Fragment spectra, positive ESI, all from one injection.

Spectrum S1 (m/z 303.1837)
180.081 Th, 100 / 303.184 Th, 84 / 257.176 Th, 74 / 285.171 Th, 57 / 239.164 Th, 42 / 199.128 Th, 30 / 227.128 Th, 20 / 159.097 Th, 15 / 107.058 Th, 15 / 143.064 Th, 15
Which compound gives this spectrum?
Mass differences fit H2O to 285.171, CH2O2 to 257.176. Tentative formulas, best first: C16H23N4O2+ (score 0.14, explains 43%). RT = 217 s

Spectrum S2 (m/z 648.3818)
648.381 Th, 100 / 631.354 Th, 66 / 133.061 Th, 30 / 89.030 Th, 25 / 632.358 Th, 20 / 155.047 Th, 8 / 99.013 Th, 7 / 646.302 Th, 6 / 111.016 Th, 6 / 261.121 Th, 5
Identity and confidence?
Mass differences fit NH3 to 631.354. RT = 167 s

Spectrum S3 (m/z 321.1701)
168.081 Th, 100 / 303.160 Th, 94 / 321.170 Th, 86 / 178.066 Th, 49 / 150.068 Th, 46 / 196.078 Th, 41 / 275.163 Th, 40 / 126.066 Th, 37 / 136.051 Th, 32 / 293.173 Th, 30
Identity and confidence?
Mass differences fit CO to 293.173, CH2O2 to 275.163. Small ions: 126.066 C5H8N3O+. RT = 200 s

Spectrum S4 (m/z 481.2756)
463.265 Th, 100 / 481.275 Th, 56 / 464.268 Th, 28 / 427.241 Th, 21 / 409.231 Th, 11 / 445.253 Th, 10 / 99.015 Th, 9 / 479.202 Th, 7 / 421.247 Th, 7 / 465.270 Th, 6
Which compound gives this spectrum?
Mass differences fit 2 H2O to 445.253, 3 H2O to 427.241. RT = 223 s

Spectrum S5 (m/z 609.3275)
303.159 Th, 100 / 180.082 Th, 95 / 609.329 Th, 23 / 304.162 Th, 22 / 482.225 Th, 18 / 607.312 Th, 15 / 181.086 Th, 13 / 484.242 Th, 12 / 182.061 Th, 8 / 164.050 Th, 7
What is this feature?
No annotation. RT = 229 s

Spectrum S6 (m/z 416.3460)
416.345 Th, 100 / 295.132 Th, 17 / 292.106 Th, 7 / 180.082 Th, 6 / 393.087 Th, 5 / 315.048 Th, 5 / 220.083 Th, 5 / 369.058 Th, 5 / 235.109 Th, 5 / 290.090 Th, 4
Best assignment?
Not annotated. RT = 210 s

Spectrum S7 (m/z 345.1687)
345.168 Th, 100 (precursor) / 327.157 Th, 49 (C18H24NaO4+ (loss of H2O)) / 328.160 Th, 9 / 190.066 Th, 7 / 180.082 Th, 5 / 178.065 Th, 3 / 343.151 Th, 3 / 343.171 Th, 3 / 343.113 Th, 2 / 325.103 Th, 2
Which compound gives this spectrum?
Best ion formula, uncertain: C18H26NaO5+. RT = 187 s.
Possible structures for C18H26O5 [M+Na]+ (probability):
  Zeranol, CC1CCCC(O)CCCCCc2cc(O)cc(O)c2C(=O)O1, p=10%
  other, p=90%

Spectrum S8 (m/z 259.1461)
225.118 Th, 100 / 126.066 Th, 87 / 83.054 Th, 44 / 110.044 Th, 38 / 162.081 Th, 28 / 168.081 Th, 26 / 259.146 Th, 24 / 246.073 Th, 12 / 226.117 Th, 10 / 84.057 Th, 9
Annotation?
Mass differences fit C3H9NO2 to 168.081. RT = 184 s

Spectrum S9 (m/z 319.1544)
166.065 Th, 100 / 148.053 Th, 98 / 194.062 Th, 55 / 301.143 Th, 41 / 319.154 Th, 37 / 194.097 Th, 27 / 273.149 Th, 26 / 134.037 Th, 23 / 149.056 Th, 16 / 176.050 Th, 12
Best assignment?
Mass differences fit H2O to 301.143. RT = 199 s

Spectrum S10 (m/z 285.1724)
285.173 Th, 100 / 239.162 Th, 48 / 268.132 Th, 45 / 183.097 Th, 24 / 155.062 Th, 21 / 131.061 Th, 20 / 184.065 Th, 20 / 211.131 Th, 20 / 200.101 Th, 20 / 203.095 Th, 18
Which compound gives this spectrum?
Small ions: 131.061 C8H7N2+. RT = 205 s

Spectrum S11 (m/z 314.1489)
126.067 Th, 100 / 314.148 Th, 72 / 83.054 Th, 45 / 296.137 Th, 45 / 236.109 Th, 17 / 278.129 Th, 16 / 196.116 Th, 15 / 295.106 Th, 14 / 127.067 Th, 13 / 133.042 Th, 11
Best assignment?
Mass differences fit H2O to 296.137. RT = 182 s

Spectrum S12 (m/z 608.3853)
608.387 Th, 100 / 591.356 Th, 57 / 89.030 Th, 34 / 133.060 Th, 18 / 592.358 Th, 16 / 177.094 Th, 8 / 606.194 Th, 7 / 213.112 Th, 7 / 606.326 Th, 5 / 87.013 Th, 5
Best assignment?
Mass differences fit NH3 to 591.356. RT = 169 s

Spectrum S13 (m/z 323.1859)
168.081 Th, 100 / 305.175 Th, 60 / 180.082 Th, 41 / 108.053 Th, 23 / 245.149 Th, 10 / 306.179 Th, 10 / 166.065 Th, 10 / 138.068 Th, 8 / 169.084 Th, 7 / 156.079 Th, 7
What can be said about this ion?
Best ion formula, uncertain: C18H27O5+. This ion alone may not settle the call. Some main peaks are unassigned, so the spectrum may be mixed. RT = 186 s

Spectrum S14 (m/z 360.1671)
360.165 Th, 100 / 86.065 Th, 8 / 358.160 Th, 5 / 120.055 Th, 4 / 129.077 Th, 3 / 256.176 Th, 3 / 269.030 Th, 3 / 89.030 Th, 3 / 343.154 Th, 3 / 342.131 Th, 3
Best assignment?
Small ions: 120.055 C6H6N3+. RT = 172 s

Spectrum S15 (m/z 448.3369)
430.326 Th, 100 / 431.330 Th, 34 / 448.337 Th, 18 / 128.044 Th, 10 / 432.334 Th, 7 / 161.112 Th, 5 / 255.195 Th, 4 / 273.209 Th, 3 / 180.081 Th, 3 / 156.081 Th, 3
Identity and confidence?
Mass differences fit H2O to 430.326. Tentative formulas, best first: C27H47NO2P+ (score 0.09, explains 56%). RT = 221 s

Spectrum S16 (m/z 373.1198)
355.108 Th, 100 (C22H15N2O3+ (loss of H2O)) / 313.094 Th, 69 / 271.084 Th, 35 (C15H13NO4+•) / 373.124 Th, 22 / 356.110 Th, 19 / 314.100 Th, 17 / 281.065 Th, 13 / 239.055 Th, 9 / 282.068 Th, 8 / 371.235 Th, 7
Annotation?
Best ion formula, uncertain: C22H17N2O4+. RT = 196 s

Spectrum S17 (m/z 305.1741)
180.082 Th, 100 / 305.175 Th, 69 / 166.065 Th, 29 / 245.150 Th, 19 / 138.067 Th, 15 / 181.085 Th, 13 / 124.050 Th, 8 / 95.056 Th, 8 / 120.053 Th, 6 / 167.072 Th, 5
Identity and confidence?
Not annotated. RT = 184 s

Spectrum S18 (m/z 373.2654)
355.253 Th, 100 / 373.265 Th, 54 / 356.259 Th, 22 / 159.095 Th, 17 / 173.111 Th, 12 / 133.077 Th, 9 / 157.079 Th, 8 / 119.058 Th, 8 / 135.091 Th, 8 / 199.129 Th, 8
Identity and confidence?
Mass differences fit H2O to 355.253. Small ions: 135.091 C8H11N2+. RT = 241 s

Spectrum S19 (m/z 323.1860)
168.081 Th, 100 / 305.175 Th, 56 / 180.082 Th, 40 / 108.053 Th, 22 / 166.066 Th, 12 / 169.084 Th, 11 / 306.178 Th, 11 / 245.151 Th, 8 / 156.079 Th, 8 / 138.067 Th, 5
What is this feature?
Best ion formula, uncertain: C18H27O5+. This ion alone may not settle the call. Some main peaks are unassigned, so the spectrum may be mixed. RT = 188 s

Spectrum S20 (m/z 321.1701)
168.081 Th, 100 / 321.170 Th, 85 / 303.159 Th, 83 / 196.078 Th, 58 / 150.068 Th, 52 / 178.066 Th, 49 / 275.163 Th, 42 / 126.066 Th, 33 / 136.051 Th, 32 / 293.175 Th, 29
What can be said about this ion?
Mass differences fit CO to 293.175, CH2O2 to 275.163. Small ions: 126.066 C5H8N3O+. RT = 201 s

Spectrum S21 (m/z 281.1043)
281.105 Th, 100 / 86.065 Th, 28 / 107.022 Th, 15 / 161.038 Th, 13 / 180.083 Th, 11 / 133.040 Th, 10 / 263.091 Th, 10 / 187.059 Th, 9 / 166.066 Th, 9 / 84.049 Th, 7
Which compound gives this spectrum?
Small ions: 166.066 C12H8N+. RT = 178 s

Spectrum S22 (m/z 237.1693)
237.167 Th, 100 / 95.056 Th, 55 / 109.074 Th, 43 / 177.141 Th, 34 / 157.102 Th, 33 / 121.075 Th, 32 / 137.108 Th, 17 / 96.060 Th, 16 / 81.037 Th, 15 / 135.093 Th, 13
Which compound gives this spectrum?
Not annotated. RT = 190 s

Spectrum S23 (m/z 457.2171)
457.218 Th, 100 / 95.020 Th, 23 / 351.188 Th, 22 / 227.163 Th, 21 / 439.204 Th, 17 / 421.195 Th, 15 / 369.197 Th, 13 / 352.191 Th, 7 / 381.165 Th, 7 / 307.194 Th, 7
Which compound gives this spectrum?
Mass differences fit H2O to 439.204, 2 H2O to 421.195. RT = 222 s

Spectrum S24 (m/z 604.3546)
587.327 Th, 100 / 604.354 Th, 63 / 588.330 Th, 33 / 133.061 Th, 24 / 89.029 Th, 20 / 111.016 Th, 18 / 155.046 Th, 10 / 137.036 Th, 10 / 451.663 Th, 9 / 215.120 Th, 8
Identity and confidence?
Mass differences fit NH3 to 587.327. Tentative formulas, best first: C33H51ClN3O5+ (score 0.11, explains 71%). RT = 163 s

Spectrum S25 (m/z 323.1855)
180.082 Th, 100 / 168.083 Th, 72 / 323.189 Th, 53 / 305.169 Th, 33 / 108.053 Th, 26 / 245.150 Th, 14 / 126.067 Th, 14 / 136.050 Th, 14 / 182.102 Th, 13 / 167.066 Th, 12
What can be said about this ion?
No annotation. RT = 182 s

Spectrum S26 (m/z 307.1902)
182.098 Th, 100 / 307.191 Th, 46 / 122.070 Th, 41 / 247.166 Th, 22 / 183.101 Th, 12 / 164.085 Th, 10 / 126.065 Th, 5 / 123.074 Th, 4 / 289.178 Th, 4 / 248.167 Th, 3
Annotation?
Small ions: 122.070 C6H8N3+. RT = 223 s

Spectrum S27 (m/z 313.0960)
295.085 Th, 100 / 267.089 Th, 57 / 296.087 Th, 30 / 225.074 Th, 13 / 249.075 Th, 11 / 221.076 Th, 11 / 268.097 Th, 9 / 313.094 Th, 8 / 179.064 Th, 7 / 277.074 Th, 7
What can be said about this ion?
Mass differences fit H2O to 295.085, CH2O2 to 267.089. RT = 185 s

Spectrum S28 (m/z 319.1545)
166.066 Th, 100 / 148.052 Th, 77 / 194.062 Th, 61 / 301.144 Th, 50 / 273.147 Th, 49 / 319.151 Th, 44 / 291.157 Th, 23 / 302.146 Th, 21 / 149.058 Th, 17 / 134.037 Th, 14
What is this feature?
Mass differences fit CO to 291.157, CH2O2 to 273.147. RT = 192 s

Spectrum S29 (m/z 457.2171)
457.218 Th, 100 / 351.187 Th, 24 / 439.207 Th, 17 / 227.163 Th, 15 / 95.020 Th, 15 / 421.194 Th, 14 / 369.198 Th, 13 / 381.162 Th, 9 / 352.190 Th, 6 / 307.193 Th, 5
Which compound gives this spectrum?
Mass differences fit 2 H2O to 421.194. Tentative formulas, best first: C25H33N2O4S+ (score 0.33, explains 82%). RT = 223 s

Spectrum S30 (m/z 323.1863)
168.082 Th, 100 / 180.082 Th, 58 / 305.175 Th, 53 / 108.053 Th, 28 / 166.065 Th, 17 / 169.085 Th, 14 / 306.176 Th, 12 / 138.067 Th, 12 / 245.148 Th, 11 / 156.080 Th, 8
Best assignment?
Best ion formula, uncertain: C18H27O5+. This ion alone may not settle the call. Some main peaks are unassigned, so the spectrum may be mixed. RT = 189 s

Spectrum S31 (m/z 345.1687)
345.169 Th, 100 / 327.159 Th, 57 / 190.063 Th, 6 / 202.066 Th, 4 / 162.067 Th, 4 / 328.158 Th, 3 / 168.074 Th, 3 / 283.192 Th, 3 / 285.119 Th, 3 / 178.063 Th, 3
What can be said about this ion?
Best ion formula, uncertain: C18H26NaO5+. This scan alone may not settle the call. RT = 188 s

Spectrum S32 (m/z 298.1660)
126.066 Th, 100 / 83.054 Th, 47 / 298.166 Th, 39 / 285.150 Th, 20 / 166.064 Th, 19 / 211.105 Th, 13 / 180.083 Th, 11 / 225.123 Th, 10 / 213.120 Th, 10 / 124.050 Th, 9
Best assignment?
Small ions: 126.066 C5H8N3O+, 124.050 C5H6N3O+. RT = 215 s

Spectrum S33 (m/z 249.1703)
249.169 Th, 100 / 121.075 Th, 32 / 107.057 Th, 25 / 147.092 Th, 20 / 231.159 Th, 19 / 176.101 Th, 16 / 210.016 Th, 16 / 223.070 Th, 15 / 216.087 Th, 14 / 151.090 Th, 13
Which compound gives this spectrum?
Mass differences fit H2O to 231.159. Small ions: 147.092 C9H11N2+, 121.075 C7H9N2+. RT = 245 s

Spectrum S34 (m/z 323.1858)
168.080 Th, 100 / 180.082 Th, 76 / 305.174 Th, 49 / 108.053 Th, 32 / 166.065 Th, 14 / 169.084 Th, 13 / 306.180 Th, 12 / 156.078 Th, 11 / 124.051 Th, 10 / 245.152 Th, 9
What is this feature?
Best ion formula, uncertain: C18H27O5+. This ion alone may not settle the call. Some main peaks are unassigned, so the spectrum may be mixed. RT = 186 s

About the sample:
Species: Homo sapiens
Acquired on: maXis
Study design: Evaluation of a fecal sampling kit by LC-MS, comparing swab storage solutions of 95% versus 100% ethanol. Kit components (swabs, solutions) and solvents were run as blanks alongside human fecal swab samples.
Treatment: storage in 100% ethanol
Material: feces on swab
Study: 20200205 FecalKit LCMS Evaluation
MassIVE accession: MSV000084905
